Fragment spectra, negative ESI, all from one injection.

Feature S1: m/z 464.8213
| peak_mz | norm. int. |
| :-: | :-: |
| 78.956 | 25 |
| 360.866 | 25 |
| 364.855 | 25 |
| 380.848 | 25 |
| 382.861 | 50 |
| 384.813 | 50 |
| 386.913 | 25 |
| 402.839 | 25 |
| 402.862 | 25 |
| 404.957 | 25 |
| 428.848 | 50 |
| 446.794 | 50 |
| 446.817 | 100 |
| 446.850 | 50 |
Likely inorganic or metal-containing ion. RT = 589 s

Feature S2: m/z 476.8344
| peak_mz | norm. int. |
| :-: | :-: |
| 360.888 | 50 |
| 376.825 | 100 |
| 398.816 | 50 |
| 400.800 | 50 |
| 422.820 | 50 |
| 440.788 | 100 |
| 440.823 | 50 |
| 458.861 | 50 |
Likely inorganic or metal-containing ion. The spectrum may be mixed. RT = 589 s

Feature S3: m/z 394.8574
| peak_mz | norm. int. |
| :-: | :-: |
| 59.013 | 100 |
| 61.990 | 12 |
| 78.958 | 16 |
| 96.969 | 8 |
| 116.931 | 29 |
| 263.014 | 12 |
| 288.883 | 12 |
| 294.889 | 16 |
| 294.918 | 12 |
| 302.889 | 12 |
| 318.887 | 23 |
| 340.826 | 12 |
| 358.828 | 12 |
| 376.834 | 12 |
Likely inorganic or metal-containing ion. The spectrum may be mixed. RT = 590 s

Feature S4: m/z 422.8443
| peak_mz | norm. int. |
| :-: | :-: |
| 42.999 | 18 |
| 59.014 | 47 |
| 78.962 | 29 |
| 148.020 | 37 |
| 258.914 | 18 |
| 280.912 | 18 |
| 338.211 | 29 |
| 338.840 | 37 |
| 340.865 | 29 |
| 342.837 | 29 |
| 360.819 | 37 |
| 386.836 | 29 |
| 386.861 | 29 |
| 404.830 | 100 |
Likely inorganic or metal-containing ion. The spectrum may be mixed. RT = 591 s

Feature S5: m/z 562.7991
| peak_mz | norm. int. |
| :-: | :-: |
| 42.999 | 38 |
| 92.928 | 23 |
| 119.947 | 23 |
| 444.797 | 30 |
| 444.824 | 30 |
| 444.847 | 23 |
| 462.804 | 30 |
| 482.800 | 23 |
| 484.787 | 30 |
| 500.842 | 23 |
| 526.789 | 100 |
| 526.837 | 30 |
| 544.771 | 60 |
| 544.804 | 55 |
Likely inorganic or metal-containing ion. RT = 592 s

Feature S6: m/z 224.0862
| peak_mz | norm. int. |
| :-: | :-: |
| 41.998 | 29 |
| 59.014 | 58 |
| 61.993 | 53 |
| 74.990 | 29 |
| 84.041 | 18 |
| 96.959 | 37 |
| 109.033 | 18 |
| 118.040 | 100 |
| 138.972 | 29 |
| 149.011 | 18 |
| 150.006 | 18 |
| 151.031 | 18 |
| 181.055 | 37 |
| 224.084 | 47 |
No annotation. The spectrum may be mixed. RT = 664 s

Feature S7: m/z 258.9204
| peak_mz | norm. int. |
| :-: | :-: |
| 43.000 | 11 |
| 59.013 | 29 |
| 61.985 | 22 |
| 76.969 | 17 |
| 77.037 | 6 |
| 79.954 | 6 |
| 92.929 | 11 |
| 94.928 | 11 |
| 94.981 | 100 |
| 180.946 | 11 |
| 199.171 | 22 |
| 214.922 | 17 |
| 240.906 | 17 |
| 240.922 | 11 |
Likely inorganic or metal-containing ion. RT = 665 s

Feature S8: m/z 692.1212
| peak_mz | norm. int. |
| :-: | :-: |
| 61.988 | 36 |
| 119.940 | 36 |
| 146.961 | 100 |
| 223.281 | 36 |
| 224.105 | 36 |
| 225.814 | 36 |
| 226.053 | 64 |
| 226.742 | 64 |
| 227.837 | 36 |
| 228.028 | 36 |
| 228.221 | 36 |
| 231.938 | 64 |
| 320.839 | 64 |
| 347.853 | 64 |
Likely inorganic or metal-containing ion. RT = 671 s

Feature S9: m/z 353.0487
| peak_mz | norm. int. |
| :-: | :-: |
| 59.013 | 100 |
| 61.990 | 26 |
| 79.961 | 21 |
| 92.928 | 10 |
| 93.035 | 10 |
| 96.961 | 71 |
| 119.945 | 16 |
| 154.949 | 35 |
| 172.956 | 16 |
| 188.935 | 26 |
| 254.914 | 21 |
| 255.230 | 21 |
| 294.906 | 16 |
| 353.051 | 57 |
Small ions: 59.013 C2H3O2-. The spectrum may be mixed. RT = 679 s

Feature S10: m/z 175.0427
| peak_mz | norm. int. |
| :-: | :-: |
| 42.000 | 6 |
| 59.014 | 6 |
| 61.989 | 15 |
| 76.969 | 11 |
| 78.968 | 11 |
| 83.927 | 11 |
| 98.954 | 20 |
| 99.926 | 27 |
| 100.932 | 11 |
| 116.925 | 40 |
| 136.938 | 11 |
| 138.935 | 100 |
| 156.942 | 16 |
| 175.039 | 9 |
Small ions: 59.014 C2H3O2-. RT = 689 s

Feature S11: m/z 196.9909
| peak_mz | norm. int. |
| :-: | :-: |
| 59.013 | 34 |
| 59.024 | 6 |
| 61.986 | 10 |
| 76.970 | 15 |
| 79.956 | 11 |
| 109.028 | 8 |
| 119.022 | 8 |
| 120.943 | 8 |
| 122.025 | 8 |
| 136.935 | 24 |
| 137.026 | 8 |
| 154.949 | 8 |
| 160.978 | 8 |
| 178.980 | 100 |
Mass differences fit H2O to 178.980. Small ions: 59.013 C2H3O2-. The spectrum may be mixed. RT = 694 s

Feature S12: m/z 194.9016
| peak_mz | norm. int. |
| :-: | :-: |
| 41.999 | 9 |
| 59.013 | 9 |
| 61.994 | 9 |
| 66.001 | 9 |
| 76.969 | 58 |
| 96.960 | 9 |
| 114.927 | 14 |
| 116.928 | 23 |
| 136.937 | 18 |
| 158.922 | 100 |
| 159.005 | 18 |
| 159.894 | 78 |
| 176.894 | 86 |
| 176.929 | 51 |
Unassigned. RT = 695 s

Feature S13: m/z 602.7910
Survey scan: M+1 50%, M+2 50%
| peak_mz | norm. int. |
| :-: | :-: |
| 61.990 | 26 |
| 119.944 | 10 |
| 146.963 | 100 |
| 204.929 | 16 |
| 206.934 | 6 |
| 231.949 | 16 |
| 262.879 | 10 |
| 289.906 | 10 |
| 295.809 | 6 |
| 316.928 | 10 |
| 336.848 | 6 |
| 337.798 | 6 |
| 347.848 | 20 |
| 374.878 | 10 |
Likely inorganic or metal-containing ion. RT = 698 s

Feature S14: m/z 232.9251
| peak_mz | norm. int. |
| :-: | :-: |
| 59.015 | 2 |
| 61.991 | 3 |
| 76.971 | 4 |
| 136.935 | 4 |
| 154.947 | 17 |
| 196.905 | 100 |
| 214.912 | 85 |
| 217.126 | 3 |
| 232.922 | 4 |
Likely inorganic or metal-containing ion. RT = 698 s

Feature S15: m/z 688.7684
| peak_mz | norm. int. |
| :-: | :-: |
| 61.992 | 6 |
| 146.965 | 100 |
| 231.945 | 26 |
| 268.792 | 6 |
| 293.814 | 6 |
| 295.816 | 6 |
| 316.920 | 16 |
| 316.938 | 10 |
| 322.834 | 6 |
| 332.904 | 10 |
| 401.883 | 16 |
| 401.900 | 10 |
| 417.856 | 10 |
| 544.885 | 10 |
Likely inorganic or metal-containing ion. RT = 702 s

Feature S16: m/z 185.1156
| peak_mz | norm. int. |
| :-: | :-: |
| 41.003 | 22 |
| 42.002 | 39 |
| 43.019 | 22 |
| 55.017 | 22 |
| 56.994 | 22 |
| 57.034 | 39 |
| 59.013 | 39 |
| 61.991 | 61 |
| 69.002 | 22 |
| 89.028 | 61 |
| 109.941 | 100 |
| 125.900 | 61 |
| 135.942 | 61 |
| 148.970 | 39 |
Small ions: 59.013 C2H3O2-, 57.034 C3H5O-. The spectrum may be mixed. RT = 712 s

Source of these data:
Sample origin: Homo sapiens
Acquired on: ABI Sciex 6600 TripleTOF
Study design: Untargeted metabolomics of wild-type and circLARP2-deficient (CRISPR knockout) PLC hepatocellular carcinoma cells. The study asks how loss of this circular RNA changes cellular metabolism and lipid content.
Sample metadata: strain: PLC/PRF/5 (PLC) hepatocellular carcinoma cell line; material: Cultured cells; genotype: circLARP2 knockout; chromatography: HILIC; ACQUITY UPLC BEH Amide (100 x 2.1mm,1.7um)
Dataset: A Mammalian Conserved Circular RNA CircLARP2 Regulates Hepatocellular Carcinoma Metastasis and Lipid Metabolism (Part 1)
